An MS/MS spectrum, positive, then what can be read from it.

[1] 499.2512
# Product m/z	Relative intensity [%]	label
121.0627	24	C6H10NaO+
123.0430	100
137.0579	56
177.0899	23	C9H14NaO2+
179.0684	43	C8H12NaO3+
179.1055	26	C9H16NaO2+
181.0840	52	C8H14NaO3+
193.0838	20	C9H14NaO3+
195.1010	27	C9H16NaO3+
197.0798	32	C8H14NaO4+
209.0795	56
223.0961	41	C10H16NaO4+
235.1325	28	C12H20NaO3+
237.1103	62
239.0899	24	C10H16NaO5+
251.1268	21	C12H20NaO4+
253.1056	24	C11H18NaO5+
255.1194	27	C20H15+
295.1527	41	C14H24NaO5+
369.1919	20
497.2733	20
499.2533	24	precursor
-> Tentative composition C23H40NaO10+. Another ion of the same compound would help confirm this. Retention time: 12.8 min.

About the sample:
Source given for the study: food metagenome
MS platform: maXis
Run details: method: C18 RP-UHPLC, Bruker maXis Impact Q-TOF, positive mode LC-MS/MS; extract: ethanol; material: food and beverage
Dataset: Global Foodomics dataset 3500
